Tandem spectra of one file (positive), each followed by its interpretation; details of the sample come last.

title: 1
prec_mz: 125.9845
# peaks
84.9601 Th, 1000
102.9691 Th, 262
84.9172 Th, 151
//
Likely inorganic or metal-containing ion. This scan alone may not settle the call. Elutes at 0.9 min.

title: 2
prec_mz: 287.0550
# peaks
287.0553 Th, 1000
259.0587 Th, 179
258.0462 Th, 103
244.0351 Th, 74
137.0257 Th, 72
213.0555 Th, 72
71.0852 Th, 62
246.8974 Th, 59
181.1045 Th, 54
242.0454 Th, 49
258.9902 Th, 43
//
Tentative composition C15H11O6+. Elutes at 2.7 min.

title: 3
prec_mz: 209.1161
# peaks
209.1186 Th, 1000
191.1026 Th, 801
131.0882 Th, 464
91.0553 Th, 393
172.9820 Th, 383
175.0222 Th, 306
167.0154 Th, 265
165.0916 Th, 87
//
Tentative composition C12H17O3+. This scan alone may not settle the call. Elutes at 2.1 min.

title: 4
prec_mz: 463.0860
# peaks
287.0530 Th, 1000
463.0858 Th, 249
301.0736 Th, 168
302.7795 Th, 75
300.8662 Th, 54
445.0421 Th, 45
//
Tentatively Luteolin 7-glucuronide, O=C(O)C1OC(Oc2cc(O)c3c(=O)cc(-c4ccc(O)c(O)c4)oc3c2)C(O)C(O)C1O or a related isomer (C21H18O12, [M+H]+). Likely class: Flavonoids. Elutes at 2.8 min.
Fragment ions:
  287.0530 C15H11O6+ (C6H8O6 lost)
  463.0858 precursor
Ranked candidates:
  Scutellarein-7-glucuronide, O=C(O)C1OC(Oc2cc3oc(-c4ccc(O)cc4)cc(=O)c3c(O)c2O)C(O)C(O)C1O as [M+H]+: 0.28
  Luteolin 7-glucuronide, O=C(O)C1OC(Oc2cc(O)c3c(=O)cc(-c4ccc(O)c(O)c4)oc3c2)C(O)C(O)C1O as [M+H]+: 0.13
  O=C(O)C1OC(Oc2cc3c(O)cc(O)cc3[o+]c2-c2ccc(O)c(O)c2)C(O)C(O)C1O as [M]+: 0.05
  Isoscutellarein 8-o-glucuronide, O=C(O)C1OC(Oc2c(O)cc(O)c3c(=O)cc(-c4ccc(O)cc4)oc23)C(O)C(O)C1O as [M+H]+: 0.04
  O=C(O)C1OC(Oc2cc(O)c3cc(O)c(-c4ccc(O)c(O)c4)[o+]c3c2)C(O)C(O)C1O as [M]+: 0.03
  something else: 0.47

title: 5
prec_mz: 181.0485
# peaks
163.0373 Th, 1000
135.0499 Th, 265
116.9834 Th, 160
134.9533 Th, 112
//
Tentative composition C9H9O4+. Elutes at 1.9 min.
Fragment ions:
  163.0373 C9H7O3+ (H2O lost)
Ranked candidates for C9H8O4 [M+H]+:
  Caffeic acid, O=C(O)C=Cc1ccc(O)c(O)c1: 0.34
  something else: 0.66

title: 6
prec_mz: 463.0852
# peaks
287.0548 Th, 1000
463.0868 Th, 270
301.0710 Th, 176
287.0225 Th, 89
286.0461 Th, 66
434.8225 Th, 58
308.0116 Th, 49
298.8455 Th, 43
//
Tentatively Luteolin 7-glucuronide, O=C(O)C1OC(Oc2cc(O)c3c(=O)cc(-c4ccc(O)c(O)c4)oc3c2)C(O)C(O)C1O or a related isomer (C21H18O12, [M+H]+). Likely class: Flavonoids. Elutes at 3.1 min.
Fragment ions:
  287.0225 C7H11O12+ (C14H8 lost)
  287.0548 C15H11O6+ (C6H8O6 lost)
  301.0710 C16H13O6+ (C5H6O6 lost)
  463.0868 precursor
Ranked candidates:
  Scutellarein-7-glucuronide, O=C(O)C1OC(Oc2cc3oc(-c4ccc(O)cc4)cc(=O)c3c(O)c2O)C(O)C(O)C1O as [M+H]+: 0.28
  Luteolin 7-glucuronide, O=C(O)C1OC(Oc2cc(O)c3c(=O)cc(-c4ccc(O)c(O)c4)oc3c2)C(O)C(O)C1O as [M+H]+: 0.13
  O=C(O)C1OC(Oc2cc3c(O)cc(O)cc3[o+]c2-c2ccc(O)c(O)c2)C(O)C(O)C1O as [M]+: 0.05
  Isoscutellarein 8-o-glucuronide, O=C(O)C1OC(Oc2c(O)cc(O)c3c(=O)cc(-c4ccc(O)cc4)oc23)C(O)C(O)C1O as [M+H]+: 0.04
  O=C(O)C1OC(Oc2cc(O)c3cc(O)c(-c4ccc(O)c(O)c4)[o+]c3c2)C(O)C(O)C1O as [M]+: 0.03
  something else: 0.47

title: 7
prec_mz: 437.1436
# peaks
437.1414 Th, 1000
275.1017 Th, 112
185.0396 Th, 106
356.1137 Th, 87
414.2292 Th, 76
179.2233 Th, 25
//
Tentative composition C19H26NaO10+. This scan alone may not settle the call. Elutes at 2.3 min.

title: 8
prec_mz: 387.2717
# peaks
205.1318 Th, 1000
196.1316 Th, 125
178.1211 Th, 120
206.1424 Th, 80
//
Tentative composition C20H36N4NaO2+. Elutes at 3.2 min.

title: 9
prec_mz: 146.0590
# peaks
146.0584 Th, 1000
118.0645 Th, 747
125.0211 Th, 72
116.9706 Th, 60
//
Tentative composition C9H8NO+. Elutes at 2.7 min.
Fragment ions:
  118.0645 C8H8N+ (CO lost)
  146.0584 precursor

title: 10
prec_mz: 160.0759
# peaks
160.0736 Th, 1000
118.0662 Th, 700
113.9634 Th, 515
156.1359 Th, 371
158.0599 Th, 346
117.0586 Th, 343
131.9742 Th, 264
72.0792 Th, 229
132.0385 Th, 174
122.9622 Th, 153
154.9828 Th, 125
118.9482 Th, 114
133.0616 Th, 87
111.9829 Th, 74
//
Precursor loses C2H2O to 118.0662. Low-mass fragments fit 72.0792 C4H10N+. Elutes at 3.1 min.

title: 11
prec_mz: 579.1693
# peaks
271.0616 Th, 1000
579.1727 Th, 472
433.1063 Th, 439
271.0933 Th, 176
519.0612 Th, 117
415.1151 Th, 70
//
Tentatively CC1OC(Oc2ccc(-c3cc(=O)c4c(O)cc(OC5OC(CO)C(O)C(O)C5O)cc4o3)cc2)C(O)C(O)C1O or a related isomer (C27H30O14, [M+H]+). This scan alone may not settle the call. Elutes at 2.9 min.
Fragment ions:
  271.0616 C15H11O5+
  415.1151 C25H19O6+ (C2H12O8 lost)
  579.1727 precursor
Ranked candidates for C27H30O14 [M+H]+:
  Isorhoifolin, CC1OC(OCC2OC(Oc3cc(O)c4c(=O)cc(-c5ccc(O)cc5)oc4c3)C(O)C(O)C2O)C(O)C(O)C1O: 0.10
  Rhoifolin, CC1OC(OC2C(Oc3cc(O)c4c(=O)cc(-c5ccc(O)cc5)oc4c3)OC(CO)C(O)C2O)C(O)C(O)C1O: 0.05
  Spherobioside, CC1OC(OCC2OC(Oc3cc(O)c4c(=O)c(-c5ccc(O)cc5)coc4c3)C(O)C(O)C2O)C(O)C(O)C1O: 0.04
  CC1OC(Oc2ccc(-c3cc(=O)c4c(O)cc(OC5OC(CO)C(O)C(O)C5O)cc4o3)cc2)C(O)C(O)C1O: 0.03
  something else: 0.78

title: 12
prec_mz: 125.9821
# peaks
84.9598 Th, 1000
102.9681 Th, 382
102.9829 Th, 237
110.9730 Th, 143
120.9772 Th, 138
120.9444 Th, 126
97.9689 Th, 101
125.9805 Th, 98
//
Likely inorganic or metal-containing ion. Elutes at 1.3 min.

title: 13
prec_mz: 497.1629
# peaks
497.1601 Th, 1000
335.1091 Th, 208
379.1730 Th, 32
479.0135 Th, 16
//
Tentative composition C21H30NaO12+. Elutes at 2.5 min.
Fragment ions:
  335.1091 C15H20NaO7+ (C6H10O5 lost)
  497.1601 precursor
Ranked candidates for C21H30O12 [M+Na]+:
  O=C(CCc1ccccc1)OC1C(OC2(CO)OC(CO)C(O)C2O)OC(CO)C(O)C1O: 0.06
  O=C(CCc1ccccc1)OC1C(O)C(CO)OC(OC2(CO)OC(CO)C(O)C2O)C1O: 0.06
  O=C(CCc1ccccc1)OCC1OC(OC2(CO)OC(CO)C(O)C2O)C(O)C(O)C1O (in silico): 0.03
  something else: 0.85

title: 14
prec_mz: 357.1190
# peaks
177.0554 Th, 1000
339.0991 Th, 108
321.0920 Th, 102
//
C16H21O9+; most likely C16H20O9 as [M+H]+. No structure assigned. Likely class: Cinnamic acids and derivatives. This scan alone may not settle the call. Elutes at 2.4 min.
Fragment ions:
  177.0554 C10H9O3+ (C6H12O6 lost)
Ranked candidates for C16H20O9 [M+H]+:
  Feruloyl Hexoside, COc1cc(C=CC(=O)OC2OC(CO)C(O)C(O)C2O)ccc1O: 0.18
  HY-N2723, COc1cc(C=CC(=O)OCC2OC(O)C(O)C(O)C2O)ccc1O: 0.07
  something else: 0.75

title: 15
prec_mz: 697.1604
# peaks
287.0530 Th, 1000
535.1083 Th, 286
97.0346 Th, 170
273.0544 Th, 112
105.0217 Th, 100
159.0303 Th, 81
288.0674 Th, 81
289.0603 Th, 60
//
C30H33O19+; most likely C30H32O19 as [M+H]+. No structure assigned. Elutes at 2.8 min.
Fragment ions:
  287.0530 C15H11O6+
  535.1083 C24H23O14+ (C6H10O5 lost)
Ranked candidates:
  Kaempferol 3-(6''-malonylglucoside)-7-glucoside, O=C(O)CC(=O)OCC1OC(Oc2c(-c3ccc(O)cc3)oc3cc(OC4OC(CO)C(O)C(O)C4O)cc(O)c3c2=O)C(O)C(O)C1O as [M+H]+: 0.09
  Cyanidin 3-(6''-malonylglucoside)-5-glucoside, O=C(O)CC(=O)OCC1OC(Oc2cc3c(OC4OC(CO)C(O)C(O)C4O)cc(O)cc3[o+]c2-c2ccc(O)c(O)c2)C(O)C(O)C1O as [M]+: 0.05
  something else: 0.86

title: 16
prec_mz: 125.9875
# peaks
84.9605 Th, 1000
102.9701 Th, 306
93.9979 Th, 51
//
Tentative composition C3H6Cl2N+. This scan alone may not settle the call. Elutes at 1.3 min.
Fragment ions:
  84.9605 CH3Cl2+ (C2H3N lost)

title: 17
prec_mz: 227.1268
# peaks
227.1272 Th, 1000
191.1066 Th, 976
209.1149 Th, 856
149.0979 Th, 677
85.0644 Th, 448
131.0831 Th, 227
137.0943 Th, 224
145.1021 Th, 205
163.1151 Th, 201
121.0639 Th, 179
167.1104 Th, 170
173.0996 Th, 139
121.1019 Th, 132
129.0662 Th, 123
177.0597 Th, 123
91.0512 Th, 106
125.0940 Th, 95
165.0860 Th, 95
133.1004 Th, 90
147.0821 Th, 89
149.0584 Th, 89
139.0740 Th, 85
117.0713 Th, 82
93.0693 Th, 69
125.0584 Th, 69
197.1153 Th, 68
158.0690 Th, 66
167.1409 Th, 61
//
Tentatively 12-hydroxyjasmonic acid, O=C(O)CC1CCC(=O)C1CC=CCCO or a related isomer (C12H18O4, [M+H]+). Elutes at 2.2 min.
Fragment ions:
  85.0644 C5H9O+ (C7H10O3 lost)
  93.0693 C7H9+ (C5H10O4 lost)
  121.0639 C8H9O+ (C4H10O3 lost)
  121.1019 C9H13+ (C3H6O4 lost)
  125.0584 C7H9O2+ (C5H10O2 lost)
  133.1004 C10H13+ (C2H6O4 lost)
  137.0943 C9H13O+ (C3H6O3 lost)
  139.0740 C8H11O2+ (C4H8O2 lost)
  145.1021 C11H13+ (CH6O4 lost)
  149.0584 C9H9O2+ (C3H10O2 lost)
  191.1066 C12H15O2+ (2 H2O lost)
  197.1153 C11H17O3+ (CH2O lost)
  209.1149 C12H17O3+ (H2O lost)
  227.1272 precursor
Ranked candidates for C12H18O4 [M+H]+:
  12-hydroxyjasmonic acid, O=C(O)CC1CCC(=O)C1CC=CCCO: 0.45
  4'-hydroxyjasmonic acid, CC(O)C=CCC1C(=O)CCC1CC(=O)O: 0.03
  something else: 0.52

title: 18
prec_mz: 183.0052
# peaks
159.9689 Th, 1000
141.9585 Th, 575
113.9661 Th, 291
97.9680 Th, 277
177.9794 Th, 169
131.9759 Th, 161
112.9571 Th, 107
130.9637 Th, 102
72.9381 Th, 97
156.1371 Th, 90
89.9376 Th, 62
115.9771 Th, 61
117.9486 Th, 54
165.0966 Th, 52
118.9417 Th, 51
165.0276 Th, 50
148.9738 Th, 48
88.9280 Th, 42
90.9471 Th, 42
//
Likely inorganic or metal-containing ion. Elutes at 1.1 min.

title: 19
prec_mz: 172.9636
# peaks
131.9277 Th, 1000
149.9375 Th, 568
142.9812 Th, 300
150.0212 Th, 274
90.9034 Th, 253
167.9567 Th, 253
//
Likely inorganic or metal-containing ion. Elutes at 1.4 min.

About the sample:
Source: Rosmarinus officinalis
Mass spectrometer: Maxis II qTOF
Study design: 3D molecular cartography of a rosemary plant, mapping metabolite distribution across plant zones and organs (leaf, stem, flower). Samples were taken from numbered zones of one plant, with solvent blanks included.
Setting: plant zone 4
Material: flower
Method: Maxis II qTOF
Data set: Rosmarinus officinalis - Rosemary plant - 3D molecular cartography
Accession: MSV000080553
